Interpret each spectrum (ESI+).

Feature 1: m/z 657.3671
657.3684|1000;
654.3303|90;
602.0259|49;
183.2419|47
Ion formula C28H58NaO15+; adduct and structure open. Another ion of the same compound would help confirm this. RT 3.5 min.

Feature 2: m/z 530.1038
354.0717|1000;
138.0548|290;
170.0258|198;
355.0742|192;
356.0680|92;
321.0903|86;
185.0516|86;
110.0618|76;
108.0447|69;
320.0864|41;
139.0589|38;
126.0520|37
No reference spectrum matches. No confident formula. Precursor loses C6H8O6 to 354.0717. Low-mass fragments fit 138.0548 C7H8NO2+, 108.0447 C6H6NO+. RT 3.3 min.

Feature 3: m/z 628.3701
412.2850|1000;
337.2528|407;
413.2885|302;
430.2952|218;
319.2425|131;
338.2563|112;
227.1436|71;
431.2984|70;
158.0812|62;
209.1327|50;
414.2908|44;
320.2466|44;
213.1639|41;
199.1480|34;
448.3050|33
Ion C32H54NO11+, likely [M+H]+ of C32H53NO11; structure open. RT 4.4 min.

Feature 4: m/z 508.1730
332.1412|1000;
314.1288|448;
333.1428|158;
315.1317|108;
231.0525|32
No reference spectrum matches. Tentative formulas, best first: C24H31NO9P+ (score 0.15, explains 100%). Precursor loses C6H8O6 to 332.1412. RT 0.6 min.

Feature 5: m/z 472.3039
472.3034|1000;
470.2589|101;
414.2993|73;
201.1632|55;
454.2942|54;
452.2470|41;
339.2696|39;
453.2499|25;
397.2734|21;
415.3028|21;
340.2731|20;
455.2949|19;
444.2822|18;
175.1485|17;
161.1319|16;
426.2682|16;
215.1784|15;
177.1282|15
Ion formula C26H43NNaO5+; adduct and structure open. Class: Steroids and steroid derivatives. Estimated probability 0.94. RT 5.3 min.
Assigned peaks: m/z 161.1319 C12H17+ | m/z 175.1485 C13H19+ | m/z 177.1282 C12H17O+ | m/z 201.1632 C15H21+ | m/z 215.1784 C16H23+ | m/z 340.2731 C22H37NaO+• | m/z 397.2734 C26H37O3+ (loss of H6NNaO2) | m/z 454.2942 C26H41NNaO4+ (loss of H2O) | m/z 472.3034 precursor

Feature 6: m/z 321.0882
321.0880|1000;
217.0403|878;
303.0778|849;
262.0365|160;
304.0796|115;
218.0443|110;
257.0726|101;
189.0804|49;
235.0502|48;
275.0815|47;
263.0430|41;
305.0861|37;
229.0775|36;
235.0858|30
Reads as metal adduct ion. Estimated probability 0.70. RT 3.5 min.

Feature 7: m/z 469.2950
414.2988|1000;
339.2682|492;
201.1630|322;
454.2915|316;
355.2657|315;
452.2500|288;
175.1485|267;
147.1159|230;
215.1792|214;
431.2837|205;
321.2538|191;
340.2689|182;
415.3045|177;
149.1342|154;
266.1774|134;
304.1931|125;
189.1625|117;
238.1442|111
Best ion formula, uncertain: C29H41O5+. Some main peaks are unassigned, so the spectrum may be mixed. RT 5.3 min.

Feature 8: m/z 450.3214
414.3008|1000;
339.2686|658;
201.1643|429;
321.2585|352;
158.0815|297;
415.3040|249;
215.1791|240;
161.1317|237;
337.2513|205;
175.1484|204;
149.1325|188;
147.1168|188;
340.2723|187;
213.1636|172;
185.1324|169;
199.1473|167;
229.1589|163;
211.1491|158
[M+H]+ of C26H43NO5, probably Glycoursodeoxycholic acid, CC(CCC(=O)NCC(=O)O)C1CCC2C3C(O)CC4CC(O)CCC4(C)C3CCC12C. Class: Steroids and steroid derivatives. Estimated probability 0.82. RT 4.8 min.
Ranked candidates for C26H43NO5 [M+H]+: Glycoursodeoxycholic acid, CC(CCC(=O)NCC(=O)O)C1CCC2C3C(O)CC4CC(O)CCC4(C)C3CCC12C, p=82% | glycodeoxycholic acid, CC(CCC(=O)NCC(=O)O)C1CCC2C3CCC4CC(O)CCC4(C)C3CC(O)C12C, p=3% | none of these, p=15%
Assigned peaks: m/z 147.1168 C11H15+ | m/z 149.1325 C11H17+ | m/z 158.0815 C7H12NO3+ from *C(C)CCC(=O)NCC(=O)O | m/z 161.1317 C12H17+ | m/z 175.1484 C13H19+ | m/z 185.1324 C14H17+ | m/z 199.1473 C15H19+ | m/z 201.1643 C15H21+ | m/z 213.1636 C16H21+ | m/z 215.1791 C16H23+ | m/z 229.1589 C16H21O+ | m/z 321.2585 C24H33+ | m/z 337.2513 C24H33O+ | m/z 339.2686 C24H35O+ | m/z 414.3008 C26H40NO3+ (loss of 2 H2O)

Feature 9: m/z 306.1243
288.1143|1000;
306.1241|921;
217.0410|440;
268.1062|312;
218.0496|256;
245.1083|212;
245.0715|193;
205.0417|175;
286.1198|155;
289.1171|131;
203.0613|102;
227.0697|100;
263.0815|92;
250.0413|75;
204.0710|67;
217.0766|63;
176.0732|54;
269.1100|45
[M+H]+ of C15H16FN3O3, probably NCCNc1cc2c(cc1F)c(=O)c(C(=O)O)cn2C1CC1. Estimated probability 0.73. RT 2.7 min.
Ranked candidates for C15H16FN3O3 [M+H]+: NCCNc1cc2c(cc1F)c(=O)c(C(=O)O)cn2C1CC1, p=73% | none of these, p=27%
Assigned peaks: m/z 203.0613 C11H8FN2O+ | m/z 217.0410 C11H6FN2O2+ (loss of C4H11NO) | m/z 227.0697 C14H11O3+ (loss of CH6FN3) | m/z 245.0715 C13H10FN2O2+ (loss of C2H7NO) | m/z 245.1083 C14H14FN2O+ (loss of CH3NO2) | m/z 263.0815 C13H12FN2O3+ (loss of C2H5N) | m/z 288.1143 C15H15FN3O2+ (loss of H2O) | m/z 306.1241 precursor

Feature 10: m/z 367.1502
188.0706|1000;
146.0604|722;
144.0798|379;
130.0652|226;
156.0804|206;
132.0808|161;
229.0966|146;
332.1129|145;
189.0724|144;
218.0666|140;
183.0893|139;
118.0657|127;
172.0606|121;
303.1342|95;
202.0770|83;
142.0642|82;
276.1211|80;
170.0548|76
[M+H]+ of C17H22N2O7, probably 1-beta-D-Glucopyranosyl-L-tryptophan, NC(Cc1cn(C2OC(CO)C(O)C(O)C2O)c2ccccc12)C(=O)O. Estimated probability 0.71. RT 0.8 min.
Ranked candidates for C17H22N2O7 [M+H]+: 1-beta-D-Glucopyranosyl-L-tryptophan, NC(Cc1cn(C2OC(CO)C(O)C(O)C2O)c2ccccc12)C(=O)O, p=71% | Tryptophan 2-C-mannoside, NC(Cc1c(C2OC(CO)C(O)C(O)C2O)[nH]c2ccccc12)C(=O)O, p=9% | none of these, p=20%
Assigned peaks: m/z 118.0657 C8H8N+ | m/z 130.0652 C9H8N+ indolylmethyl (quinolinium) | m/z 132.0808 C9H10N+ | m/z 142.0642 C10H8N+ | m/z 144.0798 C10H10N+ | m/z 146.0604 C9H8NO+ | m/z 156.0804 C11H10N+ | m/z 172.0606 C7H10NO4+ | m/z 183.0893 C9H13NO3+• | m/z 188.0706 C11H10NO2+ | m/z 218.0666 C8H12NO6+ | m/z 229.0966 C13H13N2O2+ | m/z 303.1342 C16H19N2O4+ (loss of CH2O2 + H2O) | m/z 332.1129 C17H18NO6+ (loss of H2O + NH3)

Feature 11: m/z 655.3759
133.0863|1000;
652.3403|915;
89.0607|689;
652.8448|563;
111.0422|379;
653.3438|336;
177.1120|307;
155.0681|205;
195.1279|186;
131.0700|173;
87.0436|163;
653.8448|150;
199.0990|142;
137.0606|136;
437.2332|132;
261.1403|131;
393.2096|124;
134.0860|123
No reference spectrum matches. No confident formula. Low-mass fragments fit 133.0863 C6H13O3+, 131.0700 C6H11O3+, 87.0436 C4H7O2+. Often a marker: 133.0863 (polyethylene glycol unit); isomers are possible. RT 3.9 min.

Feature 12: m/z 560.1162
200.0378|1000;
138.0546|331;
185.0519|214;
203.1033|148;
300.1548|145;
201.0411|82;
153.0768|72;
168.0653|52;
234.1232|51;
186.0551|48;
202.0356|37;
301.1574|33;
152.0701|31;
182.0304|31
Best ion formula, uncertain: C22H24F2N3O10S+. Estimated probability 0.75. RT 3.0 min.
Assigned peaks: m/z 138.0546 C7H8NO2+ | m/z 185.0519 C8H7F2N2O+ | m/z 203.1033 C8H15N2O4+ | m/z 234.1232 C12H16N3O2+

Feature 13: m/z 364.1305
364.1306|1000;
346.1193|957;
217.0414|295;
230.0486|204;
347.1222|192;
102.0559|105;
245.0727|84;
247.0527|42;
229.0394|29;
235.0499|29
Best ion formula, uncertain: C17H19FN3O5+. Estimated probability 0.66. RT 3.4 min.
Assigned peaks: m/z 217.0414 C11H6FN2O2+ | m/z 230.0486 C12H7FN2O2+• | m/z 245.0727 C13H10FN2O2+ | m/z 346.1193 C17H17FN3O4+ (loss of H2O) | m/z 364.1306 precursor

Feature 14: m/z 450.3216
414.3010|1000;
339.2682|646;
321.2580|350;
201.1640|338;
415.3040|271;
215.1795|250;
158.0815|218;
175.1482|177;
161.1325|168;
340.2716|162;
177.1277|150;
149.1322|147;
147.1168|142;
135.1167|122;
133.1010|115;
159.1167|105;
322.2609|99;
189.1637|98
[M+H]+ of C26H43NO5, probably Glycoursodeoxycholic acid, CC(CCC(=O)NCC(=O)O)C1CCC2C3C(O)CC4CC(O)CCC4(C)C3CCC12C. Class: Steroids and steroid derivatives. Estimated probability 0.84. RT 5.3 min.
Ranked candidates for C26H43NO5 [M+H]+: Glycoursodeoxycholic acid, CC(CCC(=O)NCC(=O)O)C1CCC2C3C(O)CC4CC(O)CCC4(C)C3CCC12C, p=84% | glycodeoxycholic acid, CC(CCC(=O)NCC(=O)O)C1CCC2C3CCC4CC(O)CCC4(C)C3CC(O)C12C, p=3% | none of these, p=13%
Assigned peaks: m/z 133.1010 C10H13+ | m/z 135.1167 C10H15+ | m/z 147.1168 C11H15+ | m/z 149.1322 C11H17+ | m/z 158.0815 C7H12NO3+ from *C(C)CCC(=O)NCC(=O)O | m/z 159.1167 C12H15+ | m/z 161.1325 C12H17+ | m/z 175.1482 C13H19+ | m/z 177.1277 C12H17O+ | m/z 189.1637 C14H21+ | m/z 201.1640 C15H21+ | m/z 215.1795 C16H23+ | m/z 321.2580 C24H33+ | m/z 339.2682 C24H35O+ | m/z 414.3010 C26H40NO3+ (loss of 2 H2O)

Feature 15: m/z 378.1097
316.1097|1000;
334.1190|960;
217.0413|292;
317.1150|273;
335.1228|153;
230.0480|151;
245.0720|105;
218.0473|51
Ion C17H17FN3O6+, likely [M+H]+ of C17H16FN3O6; structure open. This scan alone may not settle the call. Estimated probability 0.72. RT 3.3 min.
Assigned peaks: m/z 217.0413 C11H6FN2O2+ | m/z 245.0720 C13H10FN2O2+ | m/z 316.1097 C16H15FN3O3+ (loss of CH2O3) | m/z 334.1190 C16H17FN3O4+ (loss of CO2)

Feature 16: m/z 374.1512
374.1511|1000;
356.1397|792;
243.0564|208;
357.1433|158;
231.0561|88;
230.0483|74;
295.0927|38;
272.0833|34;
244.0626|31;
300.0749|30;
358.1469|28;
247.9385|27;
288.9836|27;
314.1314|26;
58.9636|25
Ion C19H21FN3O4+, likely [M+H]+ of C19H20FN3O4; structure open. Class: Quinolines and derivatives. Estimated probability 0.92. RT 4.1 min.
Ranked candidates for C19H20FN3O4 [M+H]+: N-acetylciprofloxacin, CC(=O)N1CCN(c2cc3c(cc2F)c(=O)c(C(=O)O)cn3C2CC2)CC1, p=25% | none of these, p=75%
Assigned peaks: m/z 231.0561 C12H8FN2O2+ | m/z 243.0564 C13H8FN2O2+ | m/z 272.0833 C14H11FN3O2+ | m/z 356.1397 C19H19FN3O3+ (loss of H2O) | m/z 374.1511 precursor

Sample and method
Organism: Homo sapiens
Mass spectrometer: impact
Run details: treatment: surgery (ileocolonic resection or colectomy); clinical group: ulcerative colitis; material: feces
Project: SEED Grants - IBD Fecal
Accession: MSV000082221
